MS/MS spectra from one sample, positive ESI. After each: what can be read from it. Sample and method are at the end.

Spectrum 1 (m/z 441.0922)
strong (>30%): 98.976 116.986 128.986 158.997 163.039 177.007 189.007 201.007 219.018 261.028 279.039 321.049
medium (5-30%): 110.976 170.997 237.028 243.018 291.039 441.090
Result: Likely metal adduct ion. Estimated probability 0.61. Energy setting: 27.5.

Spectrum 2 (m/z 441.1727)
strong (>30%): 441.173 [precursor]
weak (<5%): 85.029 [C4H5O2+] 95.011 [C3H4NaO2+] 107.049 [C7H7O+] 113.021 [C3H6NaO3+] 185.042 [C6H10NaO5+] 189.019 201.037 [C6H10NaO6+] 204.076 [C10H13NaO3+•] 207.029 [C10H7O5+] 229.049 [C13H9O4+] 261.040 273.040 279.122 285.040 303.050 321.060 363.071
Result: Ion formula probably C19H30NaO10+. Estimated probability 0.57. Energy setting: 27.5.

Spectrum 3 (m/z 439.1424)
strong (>30%): 277.090 [C9H18NaO8+ loss of C6H10O5] 439.142 [precursor]
medium (5-30%): 133.035 175.045 295.088
weak (<5%): 96.922 103.024 151.045 155.019 [C3H7O7+] 161.030 173.030 [C3H9O8+] 180.975 187.045 [C4H11O8+] 189.060 201.061 [C5H13O8+] 211.045 [C6H11O8+] 217.055 [C5H13O9+] 365.106 [C12H22NaO11+ loss of C3H6O2]
Result: Ion formula probably C15H28NaO13+. Estimated probability 0.64. Energy setting: 27.5.

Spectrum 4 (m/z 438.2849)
strong (>30%): 149.023 [C8H5O3+] 193.049 [C10H9O4+] 228.232 [C14H30NO+] 237.075 [C12H13O5+] 438.287 [precursor]
medium (5-30%): 55.055 [C4H7+] 57.071 [C4H9+] 67.055 [C5H7+] 70.066 [C4H8N+] 81.071 [C6H9+] 88.076 [C4H10NO+] 102.092 [C5H12NO+] 109.102 [C8H13+] 110.105 119.086 [C9H11+] 184.073 [C9H12O4+•]
weak (<5%): 68.058 93.071 [C7H9+]
Result: Ion formula probably C24H40NO6+. Estimated probability 0.60. Energy setting: 27.5.

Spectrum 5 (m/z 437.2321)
strong (>30%): 55.055 [C4H7+] 67.055 [C5H7+] 79.055 [C6H7+] 81.071 [C6H9+] 91.055 [C7H7+] 93.070 [C7H9+] 95.086 [C7H11+] 105.070 [C8H9+] 109.102 [C8H13+] 117.070 [C9H9+] 119.086 [C9H11+] 131.086 [C10H11+] 133.101 [C10H13+] 145.101 [C11H13+] 147.117 [C11H15+] 275.200 [C18H27O2+ loss of C9H6O3] 419.221 [C27H31O4+ loss of H2O] 437.232 [precursor]
Result: Ion formula probably C27H33O5+. Estimated probability 0.78. Energy setting: 27.5.

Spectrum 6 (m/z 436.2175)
strong (>30%): 100.113 153.127 [C10H17O+] 182.154 [C11H20NO+] 210.149 [C12H20NO2+]
medium (5-30%): 55.055 [C4H7+] 71.050 [C4H7O+] 81.071 [C6H9+] 83.086 [C6H11+] 93.070 [C7H9+] 107.086 [C8H11+] 111.044 [C6H7O2+] 135.117 [C10H15+] 167.070 [C9H11O3+] 181.050 [C9H9O4+] 182.053 211.152 234.084 418.159
Result: Ion formula probably C19H34NO10+. Estimated probability 0.85. Energy setting: 27.5.

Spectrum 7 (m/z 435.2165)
strong (>30%): 67.055 [C5H7+] 69.071 [C5H9+] 79.055 [C6H7+] 81.071 [C6H9+] 91.055 [C7H7+] 93.070 [C7H9+] 105.070 [C8H9+] 117.070 [C9H9+] 131.086 [C10H11+] 173.023 175.039 [C10H7O3+] 199.039 [C12H7O3+] 203.070 [C12H11O3+] 273.185 [C18H25O2+ loss of C9H6O3] 417.207 [C27H29O4+ loss of H2O] 435.217 [precursor]
medium (5-30%): 95.086 [C7H11+] 241.086 [C15H13O3+ loss of C12H18O2]
Result: Ion formula probably C27H31O5+. Estimated probability 0.54. Energy setting: 27.5.

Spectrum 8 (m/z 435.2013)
strong (>30%): 107.050 [C7H7O+] 167.070 [C9H11O3+] 181.050 [C9H9O4+] 181.086 [C10H13O3+] 189.091 [C12H13O2+] 233.081 [C13H13O4+] 360.157 [C20H24O6+•] 361.164 417.154
medium (5-30%): 91.055 [C7H7+] 121.065 [C8H9O+] 129.070 [C10H9+] 137.060 [C8H9O2+] 153.055 [C8H9O3+] 157.065 [C11H9O+] 161.060 [C10H9O2+] 285.113 [C17H17O4+ loss of C6H14O4] 317.138
Result: C23H31O8+; most likely C23H30O8 as [M+H]+. No structure assigned. Estimated probability 0.75. Energy setting: 27.5.

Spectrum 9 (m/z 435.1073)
strong (>30%): 419.076 [C23H15O8+ loss of CH4] 435.108 [precursor]
medium (5-30%): 286.047 [C15H10O6+•] 403.081 [C23H15O7+ loss of CH4O] 420.082
weak (<5%): 67.054 81.070 153.018 [C7H5O4+] 241.049 [C14H9O4+ loss of C10H10O4] 242.056 253.050 [C15H9O4+ loss of C9H10O4] 254.057 267.065 361.072 376.094 387.049 404.084 405.060 [C22H13O8+ loss of C2H6]
Result: C24H19O8+; most likely C24H18O8 as [M+H]+. No structure assigned. Estimated probability 0.77. Energy setting: 27.5.
Structure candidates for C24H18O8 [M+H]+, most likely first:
COC(=O)c1ccc(OC)c(-c2c(O)cc3oc(-c4ccc(O)cc4)cc(=O)c3c2O)c1 (0.14)
not listed (0.86)

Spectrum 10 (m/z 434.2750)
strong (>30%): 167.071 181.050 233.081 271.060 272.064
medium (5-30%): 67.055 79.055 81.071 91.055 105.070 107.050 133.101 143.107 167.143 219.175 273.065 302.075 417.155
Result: Low-mass fragments fit 167.143 C11H19O+, 143.107 C8H15O2+, 133.101 C10H13+, 107.050 C7H7O+, 105.070 C8H9+, 91.055 C7H7+, 81.071 C6H9+, 79.055 C6H7+. Energy setting: 27.5.

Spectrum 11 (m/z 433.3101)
strong (>30%): 55.055 [C4H7+] 59.050 [C3H7O+] 79.055 [C6H7+] 85.065 [C5H9O+] 91.055 [C7H7+] 93.070 [C7H9+] 95.086 [C7H11+] 105.070 [C8H9+] 107.086 [C8H11+] 117.070 [C9H9+] 119.086 [C9H11+] 131.086 [C10H11+] 133.102 [C10H13+] 143.085 [C11H11+] 145.101 [C11H13+] 157.101 [C12H13+] 271.060
medium (5-30%): 81.071 [C6H9+]
Result: Ion formula probably C30H41O2+. Likely class: Prenol lipids. Estimated probability 0.81. Energy setting: 27.5.
Structure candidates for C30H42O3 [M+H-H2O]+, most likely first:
CC(C=CC=C(C)C=CC1=C(C)CC(O)CC1(C)C)=CC=CC=C(C)C=CC(=O)C(C)(C)O (0.06)
CC(C=CC=C(C)C=CC12OC1(C)CC(O)CC2(C)C)=CC=CC=C(C)C=CC=C(C)CO (in silico) (0.05)
not listed (0.89)

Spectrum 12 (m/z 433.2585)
strong (>30%): 81.071 [C6H9+] 95.086 [C7H11+] 119.049 [C8H7O+] 147.044 [C9H7O2+] 271.060
medium (5-30%): 55.055 [C4H7+] 67.055 [C5H7+] 79.055 [C6H7+] 91.055 [C7H7+] 93.070 [C7H9+] 107.086 [C8H11+] 109.102 [C8H13+] 123.117 [C9H15+] 133.101 [C10H13+] 165.055 [C9H9O3+] 215.179 [C16H23+] 251.201 [C16H27O2+ loss of C9H10O4] 272.063
Result: C25H37O6+; most likely C25H36O6 as [M+H]+. No structure assigned. Estimated probability 0.81. Energy setting: 27.5.

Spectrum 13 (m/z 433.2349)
strong (>30%): 271.060 335.257
medium (5-30%): 55.055 [C4H7+] 67.055 [C5H7+] 79.055 [C6H7+] 81.071 [C6H9+] 91.055 [C7H7+] 93.070 [C7H9+] 95.086 [C7H11+] 98.985 [H4O4P+] 105.070 [C8H9+] 107.086 [C8H11+] 119.086 [C9H11+] 121.101 [C9H13+] 131.086 [C10H11+] 243.211 [C18H27+ loss of C3H11O7P] 261.221 [C18H29O+ loss of C3H9O6P] 272.063
Result: Composition C21H38O7P+; not identified further. Likely class: Glycerophospholipids. Estimated probability 1.00. Energy setting: 27.5.

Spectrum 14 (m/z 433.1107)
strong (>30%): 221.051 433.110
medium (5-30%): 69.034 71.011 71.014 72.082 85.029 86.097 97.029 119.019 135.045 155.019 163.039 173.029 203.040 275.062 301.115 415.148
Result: Low-mass fragments fit 97.029 C5H5O2+, 86.097 C5H12N+, 85.029 C4H5O2+. Possible markers: 86.097 (leucine or isoleucine immonium). Energy setting: 27.5.

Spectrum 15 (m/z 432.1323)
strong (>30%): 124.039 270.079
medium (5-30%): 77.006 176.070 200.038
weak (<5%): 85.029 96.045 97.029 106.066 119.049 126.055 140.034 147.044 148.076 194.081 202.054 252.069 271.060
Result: Mass differences fit C6H10O5 to 270.079. Ranked ion formulas (unconfirmed): C18H26NO9S+ 0.87. Assuming C18H26NO9S+: fragments: 270.079 C12H16NO4S+, 252.069 C12H14NO3S+, 200.038 C8H10NO3S+, 176.070 C10H10NO2+, 77.006 C2H5OS+. Energy setting: 27.5.

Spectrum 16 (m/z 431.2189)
strong (>30%): 67.055 [C5H7+] 71.086 [C5H11+] 79.055 [C6H7+] 81.071 [C6H9+] 91.055 [C7H7+] 93.070 [C7H9+] 95.086 [C7H11+] 98.985 [H4O4P+] 99.081 [C6H11O+] 105.070 [C8H9+] 155.010 [C3H8O5P+] 161.133 [C12H17+] 179.143 [C12H19O+] 259.205 [C18H27O+ loss of C3H9O6P] 277.216 [C18H29O2+ loss of C3H7O5P]
medium (5-30%): 119.086 [C9H11+] 133.101 [C10H13+] 135.117 [C10H15+]
Result: Probably LPA 18:4, C21H35O7P, as [M+H]+. Estimated probability 0.76. Energy setting: 27.5.

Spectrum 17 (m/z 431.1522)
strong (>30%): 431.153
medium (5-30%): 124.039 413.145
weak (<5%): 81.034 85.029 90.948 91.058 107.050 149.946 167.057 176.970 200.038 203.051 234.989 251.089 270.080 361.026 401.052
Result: Mass differences fit C6H12O6 to 251.089. Low-mass fragments fit 167.057 C6H7N4O2+, 124.039 C6H6NO2+, 107.050 C7H7O+, 85.029 C4H5O2+, 81.034 C5H5O+. Energy setting: 27.5.

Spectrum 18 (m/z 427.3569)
strong (>30%): 165.091 [C10H13O2+]
medium (5-30%): 55.055 [C4H7+] 67.055 [C5H7+] 69.071 [C5H9+] 81.071 [C6H9+] 83.086 [C6H11+] 97.102 [C7H13+] 109.101 [C8H13+] 137.096 [C9H13O+] 149.096 [C10H13O+] 177.091 [C11H13O2+] 191.107 [C12H15O2+] 203.106 [C13H15O2+] 205.123 [C13H17O2+] 427.358 [precursor]
weak (<5%): 57.071 [C4H9+] 95.086 [C7H11+] 163.112 [C11H15O+]
Result: C29H47O2+; most likely C29H46O2 as [M+H]+. No structure assigned. Likely class: Prenol lipids. Estimated probability 0.84. Energy setting: 27.5.
Structure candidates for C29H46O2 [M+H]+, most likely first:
CC(C)=CCCC(C)=CCCC(C)CCCC1(C)CCc2c(C)c(O)c(C)c(C)c2O1 (0.49)
not listed (0.51)

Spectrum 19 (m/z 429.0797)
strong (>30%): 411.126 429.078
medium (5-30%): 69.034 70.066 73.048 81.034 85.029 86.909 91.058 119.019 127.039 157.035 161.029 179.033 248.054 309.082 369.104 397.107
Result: Low-mass fragments fit 127.039 C6H7O3+, 85.029 C4H5O2+, 81.034 C5H5O+. Energy setting: 27.5.

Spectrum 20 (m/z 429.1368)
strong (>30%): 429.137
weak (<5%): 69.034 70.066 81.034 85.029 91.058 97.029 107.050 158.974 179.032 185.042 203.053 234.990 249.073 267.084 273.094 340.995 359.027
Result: Mass differences fit C6H10O5 to 267.084, C6H12O6 to 249.073. Low-mass fragments fit 107.050 C7H7O+, 97.029 C5H5O2+, 85.029 C4H5O2+, 81.034 C5H5O+, 70.066 C4H8N+. Possible markers: 70.066 (proline immonium). Energy setting: 27.5.

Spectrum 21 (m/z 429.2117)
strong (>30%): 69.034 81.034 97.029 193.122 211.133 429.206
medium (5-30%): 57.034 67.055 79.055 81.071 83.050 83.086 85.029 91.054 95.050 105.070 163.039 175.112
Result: Ranked ion formulas (unconfirmed): C21H33O9+ 0.80. If right, neutral C21H32O9, [M+H]+. Assuming C21H33O9+: peaks explained: 211.133 C12H19O3+, 193.122 C12H17O2+, 175.112 C12H15O+, 163.039 C9H7O3+, 105.070 C8H9+, 97.029 C5H5O2+, 95.050 C6H7O+, 91.054 C7H7+, 85.029 C4H5O2+, 83.086 C6H11+, 83.050 C5H7O+, 81.071 C6H9+, 81.034 C5H5O+, 79.055 C6H7+, 69.034 C4H5O+, 67.055 C5H7+, 57.034 C3H5O+. Energy setting: 27.5.

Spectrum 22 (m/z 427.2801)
strong (>30%): 86.097 [C5H12N+] 186.149 [C10H20NO2+]
medium (5-30%): 69.071 [C5H9+] 214.144 [C11H20NO3+] 314.196 [C16H28NO5+ loss of C6H11NO] 399.284
weak (<5%): 55.055 57.071 87.100 93.070 95.086 105.070 107.086 109.101 119.086 121.101 187.152 203.180
Result: C22H39N2O6+; most likely C22H38N2O6 as [M+H]+. No structure assigned. Likely class: Peptidomimetics. Estimated probability 0.84. Energy setting: 27.5.
Structure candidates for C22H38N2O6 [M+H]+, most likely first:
Angolide, CCC(C)C1N=C(O)C(C(C)C)OC(=O)C(C(C)CC)N=C(O)C(C(C)C)OC1=O (0.43)
CC(C)C1OC(=O)C(C(C)C)N(C)C(=O)C(C(C)C)OC(=O)C(C(C)C)N(C)C1=O (0.16)
not listed (0.41)

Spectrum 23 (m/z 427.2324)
strong (>30%): 85.029 [C4H5O2+] 95.050 [C6H7O+] 165.127 [C11H17O+] 247.169 [C16H23O2+ loss of C6H12O6] 265.180 [C16H25O3+ loss of C6H10O5]
medium (5-30%): 55.055 [C4H7+] 69.034 [C4H5O+] 81.034 [C5H5O+] 83.050 [C5H7O+] 97.029 [C5H5O2+] 101.060 [C5H9O2+] 107.086 [C8H11+] 109.065 [C7H9O+] 121.101 [C9H13+] 127.039 [C6H7O3+] 137.059 [C8H9O2+] 138.055 139.058
Result: C22H35O8+; most likely C22H34O8 as [M+H]+. No structure assigned. Estimated probability 0.75. Energy setting: 27.5.

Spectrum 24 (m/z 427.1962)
strong (>30%): 69.034 [C4H5O+] 81.071 [C6H9+] 97.029 [C5H5O2+] 123.117 [C9H15+] 138.055
medium (5-30%): 55.055 [C4H7+] 67.055 [C5H7+] 79.055 [C6H7+] 81.034 [C5H5O+] 85.065 [C5H9O+] 93.070 [C7H9+] 95.086 [C7H11+] 97.102 [C7H13+] 139.059 151.112 [C10H15O+] 169.122 [C10H17O2+] 187.133 [C10H19O3+] 427.195 [precursor]
Result: Ion formula probably C21H31O9+. Estimated probability 0.83. Energy setting: 27.5.

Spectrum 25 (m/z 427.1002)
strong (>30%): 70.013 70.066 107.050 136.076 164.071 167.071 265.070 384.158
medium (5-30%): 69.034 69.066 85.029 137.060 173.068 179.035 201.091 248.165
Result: Low-mass fragments fit 167.071 C9H11O3+, 136.076 C8H10NO+, 107.050 C7H7O+, 85.029 C4H5O2+, 70.066 C4H8N+. Possible markers: 136.076 (tyrosine immonium), 70.066 (proline immonium). Energy setting: 27.5.

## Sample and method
Source given for the study: Lonicera japonica
Acquired on: Q Exactive
Data set: Reference metabolome of Lonicera japonica, several tissues, redundant spectra removed
